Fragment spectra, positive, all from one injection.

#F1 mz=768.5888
w, ≤ 10 % at m/z 57.0703 [C4H9+] 69.0699 [C5H9+] 71.0855 [C5H11+] 83.0856 [C6H11+] 85.1011 [C6H13+] 95.0856 97.1010 124.9998 [C2H6O4P+].
m, 10–50 % at m/z 86.0965 [C5H12N+] 146.9819 627.5349 [C41H71O4+ loss of C3H12NO3P] 709.5160 [C41H74O7P+ loss of C3H9N] 768.5921 [C44H83NO7P+ precursor].
s, > 50 % at m/z 184.0734 [C5H15NO4P+].
What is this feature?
Best ion formula, uncertain: C44H83NO7P+. Likely class: Glycerophospholipids. Estimated probability 0.85. Observed at 1162 s.

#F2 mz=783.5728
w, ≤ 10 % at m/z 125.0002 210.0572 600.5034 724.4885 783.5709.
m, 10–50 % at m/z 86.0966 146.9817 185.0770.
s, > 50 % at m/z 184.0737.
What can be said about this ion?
Best ion formula, uncertain: C42H82NNaO8P+. What was isolated is the M+1 isotope of that ion. Estimated probability 0.59. Observed at 1094 s.

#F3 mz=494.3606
w, ≤ 10 % at m/z 75.9480 84.0811 [C5H10N+] 119.9615.
s, > 50 % at m/z 322.3465 [C22H44N+ loss of C3H9O6P] 340.3594 476.3499 [C25H51NO5P+ loss of H2O] 494.3599 [C25H53NO6P+ precursor].
Best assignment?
Likely the lipid LPE O-20:1 (C25H52NO6P, [M+H]+). Estimated probability 0.89. Observed at 1261 s.

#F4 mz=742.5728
m, 10–50 % at m/z 57.0341 [C3H5O+] 71.0858 [C5H11+] 81.0701 [C6H9+] 85.1011 [C6H13+] 95.0858 [C7H11+] 537.5303 559.4783 601.5208 [C39H69O4+ loss of CH13NNaO3P].
s, > 50 % at m/z 57.0703 [C4H9+] 86.0965 [C5H12N+] 146.9819 [C2H5NaO4P+] 184.0737 683.4978 [C37H73NaO7P+ loss of C3H9N] 742.5719 [C40H82NNaO7P+ precursor].
Annotation?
Best ion formula, uncertain: C40H82NNaO7P+. Estimated probability 0.53. Observed at 1192 s.

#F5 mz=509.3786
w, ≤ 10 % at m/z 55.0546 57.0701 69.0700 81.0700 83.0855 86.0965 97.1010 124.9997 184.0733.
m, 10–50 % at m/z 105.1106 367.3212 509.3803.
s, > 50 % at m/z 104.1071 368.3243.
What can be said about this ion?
Low-mass fragments fit 104.1071 C5H14NO+, 86.0965 C5H12N+, 69.0700 C5H9+. No confident formula. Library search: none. Observed at 1089 s.

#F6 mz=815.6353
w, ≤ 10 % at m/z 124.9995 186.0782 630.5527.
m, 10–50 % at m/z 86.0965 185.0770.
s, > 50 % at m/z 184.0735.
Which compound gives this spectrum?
Likely the lipid PC 38:2 (C46H88NO8P, [M+H]+). What was isolated is the M+1 isotope of that ion. Estimated probability 0.82. Observed at 1222 s.

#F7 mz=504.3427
w, ≤ 10 % at m/z 56.0361 60.0809 71.0729 146.9819 [C2H5NaO4P+] 445.1968.
m, 10–50 % at m/z 86.0965 [C5H12N+].
s, > 50 % at m/z 104.1071 [C5H14NO+] 445.2691 [C21H43NaO6P+ loss of C3H9N] 504.3430 [C24H52NNaO6P+ precursor].
What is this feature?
Tentatively the lipid LPC O-16:0 (C24H52NO6P, [M+Na]+). Estimated probability 0.64. Observed at 1068 s.

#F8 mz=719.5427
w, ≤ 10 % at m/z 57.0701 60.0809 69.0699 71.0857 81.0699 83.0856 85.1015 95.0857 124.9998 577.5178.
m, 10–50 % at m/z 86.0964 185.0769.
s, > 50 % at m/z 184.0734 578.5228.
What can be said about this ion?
Losses from the precursor: C2H8NO4P to 578.5228. Low-mass fragments fit 95.0857 C7H11+, 86.0964 C5H12N+, 81.0699 C6H9+, 57.0701 C4H9+. No confident formula. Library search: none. Observed at 1073 s.

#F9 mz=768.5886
w, ≤ 10 % at m/z 55.0546 [C4H7+] 69.0699 [C5H9+] 83.0856 [C6H11+] 85.1008 [C6H13+] 97.1008 [C7H13+] 339.2890 [C21H39O3+].
m, 10–50 % at m/z 57.0702 [C4H9+] 71.0855 [C5H11+] 86.0964 [C5H12N+] 146.9818 627.5334 [C41H71O4+ loss of C3H12NO3P] 709.5135 768.5856 [C44H83NO7P+ precursor].
s, > 50 % at m/z 184.0734 [C5H15NO4P+].
Best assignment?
Best ion formula, uncertain: C44H83NO7P+. Likely class: Glycerophospholipids. Estimated probability 0.85. Observed at 1240 s.

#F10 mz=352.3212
m, 10–50 % at m/z 57.0702 [C4H9+] 67.0547 [C5H7+] 69.0699 [C5H9+] 81.0702 [C6H9+] 83.0855 [C6H11+] 95.0857 [C7H11+] 109.1012 [C8H13+] 123.1167 [C9H15+] 172.1155 184.0732 264.2682 [C18H34N+ loss of C4H8O2] 317.2833 [C22H37O+ loss of H2O + NH3] 352.3210 [C22H42NO2+ precursor].
s, > 50 % at m/z 335.2948 [C22H39O2+ loss of NH3].
Annotation?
C22H42NO2+; most likely C22H38O2 as [M+NH4]+. No structure assigned. Likely class: Fatty Acyls. Estimated probability 0.88. Observed at 1110 s.

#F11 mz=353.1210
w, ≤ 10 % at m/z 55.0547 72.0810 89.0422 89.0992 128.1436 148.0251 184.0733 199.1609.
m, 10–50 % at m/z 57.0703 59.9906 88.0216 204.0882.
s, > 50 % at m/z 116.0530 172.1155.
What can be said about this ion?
Low-mass fragments fit 57.0703 C4H9+, 55.0547 C4H7+. No confident formula. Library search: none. Observed at 1103 s.

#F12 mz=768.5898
w, ≤ 10 % at m/z 57.0701 60.0811 124.9998 [C2H6O4P+] 146.9817 341.3042 709.5145 768.5901 [C44H83NO7P+ precursor].
m, 10–50 % at m/z 86.0965 [C5H12N+] 627.5315.
s, > 50 % at m/z 184.0734 [C5H15NO4P+].
Which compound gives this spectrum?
Best ion formula, uncertain: C44H83NO7P+. Likely class: Glycerophospholipids. Estimated probability 0.85. Observed at 1057 s.

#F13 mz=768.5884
w, ≤ 10 % at m/z 83.0857 [C6H11+] 85.1012 [C6H13+] 97.1012 [C7H13+] 563.5397 [C37H71O3+] 585.4979 [C33H71NaO4P+ loss of C9H13NO3].
m, 10–50 % at m/z 57.0702 [C4H9+] 69.0700 [C5H9+] 71.0857 [C5H11+] 86.0965 [C5H12N+] 146.9819 [C2H5NaO4P+] 627.5359 [C41H71O4+ loss of CH13NNaO3P] 709.5152 [C39H75NaO7P+ loss of C3H9N] 768.5897 [C42H84NNaO7P+ precursor].
s, > 50 % at m/z 184.0735.
What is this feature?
Best ion formula, uncertain: C42H84NNaO7P+. Likely class: Glycerophospholipids. Estimated probability 0.85. Observed at 1194 s.

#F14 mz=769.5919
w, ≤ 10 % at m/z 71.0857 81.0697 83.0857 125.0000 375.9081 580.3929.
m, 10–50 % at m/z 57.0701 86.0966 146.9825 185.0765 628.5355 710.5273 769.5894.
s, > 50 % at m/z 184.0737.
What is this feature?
Likely the lipid PC O-36:4 (C44H82NO7P, [M+H]+). What was isolated is the M+1 isotope of that ion. Estimated probability 0.72. Observed at 1202 s.

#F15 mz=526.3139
w, ≤ 10 % at m/z 60.0445 [C2H6NO+] 85.1012 [C6H13+] 95.0852 [C7H11+] 98.9844 [H4O4P+] 303.9096 341.2619 354.3008 [C21H40NO3+ loss of C3H9O6P].
m, 10–50 % at m/z 57.0703 [C4H9+] 71.0855 [C5H11+] 88.0393 [C3H6NO2+] 106.0499 [C3H8NO3+] 155.0100 [C3H8O5P+] 421.2724 [C21H42O6P+ loss of C3H7NO3].
s, > 50 % at m/z 341.3049 [C21H41O3+ loss of C3H8NO6P].
Annotation?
Tentatively the lipid LPS 18:0 (C24H48NO9P, [M+H]+). Estimated probability 0.68. Observed at 1247 s.

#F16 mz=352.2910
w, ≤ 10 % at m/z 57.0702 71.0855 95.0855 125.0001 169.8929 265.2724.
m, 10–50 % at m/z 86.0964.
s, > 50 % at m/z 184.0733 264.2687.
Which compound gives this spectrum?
Low-mass fragments fit 95.0855 C7H11+, 86.0964 C5H12N+, 71.0855 C5H11+, 57.0702 C4H9+. No confident formula. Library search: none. Observed at 1156 s.

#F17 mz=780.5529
w, ≤ 10 % at m/z 57.0702 60.0811 81.0696 85.1014 95.0857 124.9998 [C2H6O4P+] 465.1591 597.4838 721.4739 780.5477 [C44H79NO8P+ precursor].
m, 10–50 % at m/z 86.0965 [C5H12N+] 146.9822.
s, > 50 % at m/z 184.0735 [C5H15NO4P+].
Best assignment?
Likely the lipid PC 36:5 (C44H78NO8P, [M+H]+). Estimated probability 0.82. Observed at 1060 s.

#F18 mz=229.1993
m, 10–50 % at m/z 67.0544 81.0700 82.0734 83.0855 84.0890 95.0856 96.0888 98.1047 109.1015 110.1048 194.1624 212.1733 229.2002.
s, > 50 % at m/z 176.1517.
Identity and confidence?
The ion is C13H26NO2+. What was isolated is the M+1 isotope of that ion. Observed at 1188 s.

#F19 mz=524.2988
w, ≤ 10 % at m/z 60.0446 [C2H6NO+] 83.0854 [C6H11+] 86.0963 [C5H12N+] 95.0856 [C7H11+] 121.1014 [C9H13+] 493.3055.
m, 10–50 % at m/z 69.0699 [C5H9+] 88.0393 [C3H6NO2+] 106.0502 [C3H8NO3+] 155.0109 [C3H8O5P+] 265.2533 [C18H33O+] 419.2554 [C21H40O6P+ loss of C3H7NO3].
s, > 50 % at m/z 184.0736 [C5H15NO4P+] 339.2897 [C21H39O3+ loss of C3H8NO6P].
Identity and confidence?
Likely the lipid LPS 18:1 (C24H46NO9P, [M+H]+). Estimated probability 0.88. Observed at 1083 s.

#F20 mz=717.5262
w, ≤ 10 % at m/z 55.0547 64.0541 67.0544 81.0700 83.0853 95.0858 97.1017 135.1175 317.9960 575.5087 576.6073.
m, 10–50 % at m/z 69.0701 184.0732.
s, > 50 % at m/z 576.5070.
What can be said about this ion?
The ion is C39H75NO8P+. What was isolated is the M+1 isotope of that ion. Observed at 1113 s.

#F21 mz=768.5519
w, ≤ 10 % at m/z 85.1011 [C6H13+] 95.0856 [C7H11+] 585.4925.
m, 10–50 % at m/z 57.0703 [C4H9+] 69.0700 [C5H9+] 71.0857 [C5H11+] 81.0699 [C6H9+] 83.0855 [C6H11+] 86.0965 [C5H12N+] 146.9820 339.2903 [C21H39O3+] 627.5361 [C41H71O4+ loss of C2H8NO4P] 709.5134.
s, > 50 % at m/z 184.0736 [C5H15NO4P+].
What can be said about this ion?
Best ion formula, uncertain: C43H79NO8P+. Likely class: Glycerophospholipids. This scan alone may not settle the call. Estimated probability 0.76. Observed at 1267 s.

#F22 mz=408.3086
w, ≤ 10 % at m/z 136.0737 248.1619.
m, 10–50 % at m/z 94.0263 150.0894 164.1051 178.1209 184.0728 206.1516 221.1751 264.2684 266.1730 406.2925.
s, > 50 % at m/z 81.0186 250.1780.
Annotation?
Ranked ion formulas (unconfirmed): C22H43NNaO4+ (score 0.09, explains 91%). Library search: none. Observed at 1177 s.

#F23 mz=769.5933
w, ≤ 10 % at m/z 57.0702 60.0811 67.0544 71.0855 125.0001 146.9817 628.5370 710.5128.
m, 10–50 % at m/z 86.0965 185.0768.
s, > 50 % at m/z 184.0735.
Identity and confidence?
Likely the lipid PC O-36:4 (C44H82NO7P, [M+H]+). What was isolated is the M+1 isotope of that ion. Estimated probability 0.79. Observed at 1080 s.

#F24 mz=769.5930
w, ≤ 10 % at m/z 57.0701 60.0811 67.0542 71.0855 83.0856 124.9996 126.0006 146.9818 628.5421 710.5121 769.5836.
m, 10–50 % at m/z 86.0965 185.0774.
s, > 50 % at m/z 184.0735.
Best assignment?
Likely the lipid PC O-36:4 (C44H82NO7P, [M+H]+). What was isolated is the M+1 isotope of that ion. Estimated probability 0.79. Observed at 1127 s.

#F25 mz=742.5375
w, ≤ 10 % at m/z 69.0700 [C5H9+] 71.0856 [C5H11+] 83.0855 [C6H11+] 85.1012 [C6H13+] 109.1010 [C8H13+].
m, 10–50 % at m/z 57.0702 [C4H9+] 67.0545 [C5H7+] 81.0700 [C6H9+] 86.0964 [C5H12N+] 95.0857 [C7H11+] 146.9819 184.0733 [C5H15NO4P+] 683.4919.
s, > 50 % at m/z 601.5193 [C39H69O4+ loss of C2H8NO4P].
What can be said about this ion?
Best ion formula, uncertain: C41H77NO8P+. Likely class: Glycerophospholipids. Estimated probability 0.82. Observed at 1254 s.

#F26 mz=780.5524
w, ≤ 10 % at m/z 60.0810 69.0700 95.0854 124.9999 [C2H6O4P+] 597.4873 721.4752 780.5508 [C44H79NO8P+ precursor].
m, 10–50 % at m/z 86.0965 [C5H12N+] 146.9817.
s, > 50 % at m/z 184.0735 [C5H15NO4P+].
Best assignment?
Likely the lipid PC 36:5 (C44H78NO8P, [M+H]+). Estimated probability 0.82. Observed at 1232 s.

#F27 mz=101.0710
w, ≤ 10 % at m/z 56.9649 79.0179 101.0713 [C4H9N2O+ precursor].
m, 10–50 % at m/z 59.9305.
s, > 50 % at m/z 59.0607 [C2H7N2+ loss of C2H2O].
Identity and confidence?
C4H9N2O+; most likely C4H8N2O as [M+H]+. No structure assigned. Estimated probability 0.73. Observed at 1112 s.

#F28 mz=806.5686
w, ≤ 10 % at m/z 57.0704 60.0813 67.0544 81.0701 95.0858 125.0000 806.5653 [C44H82NNaO8P+ precursor].
m, 10–50 % at m/z 86.0965 [C5H12N+] 146.9819 [C2H5NaO4P+] 623.5018 747.4950 [C41H73NaO8P+ loss of C3H9N].
s, > 50 % at m/z 184.0735.
What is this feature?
Best ion formula, uncertain: C44H82NNaO8P+. Likely class: Glycerophospholipids. Estimated probability 0.60. Observed at 1194 s.

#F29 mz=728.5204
w, ≤ 10 % at m/z 69.0702 [C5H9+] 85.1014 [C6H13+] 109.1012 [C8H13+] 523.4707 [C31H64NaO4+].
m, 10–50 % at m/z 57.0703 [C4H9+] 71.0856 [C5H11+] 81.0700 [C6H9+] 95.0855 [C7H11+] 184.0738 545.4550 [C33H62NaO4+ loss of C5H14NO4P] 728.5198 [C38H76NNaO8P+ precursor].
s, > 50 % at m/z 86.0965 [C5H12N+] 146.9819 [C2H5NaO4P+] 669.4464 [C35H67NaO8P+ loss of C3H9N].
Which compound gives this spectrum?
C38H76NNaO8P+; most likely C38H76NO8P as [M+Na]+. No structure assigned. Likely class: Glycerophospholipids. Estimated probability 0.73. Observed at 1063 s.

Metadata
Acquired on: Q Exactive HF
Preparation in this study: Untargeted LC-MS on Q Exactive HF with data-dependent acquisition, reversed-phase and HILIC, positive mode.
Method: reversed-phase LC, positive mode, DDA
Run type: pooled QC
Dataset: Metabolomics Workbench ST001429 - GNPS MYC regulates ribosome biogenesis and mitochondrial gene expression programs through its interaction with Host Cell Factor-1
MassIVE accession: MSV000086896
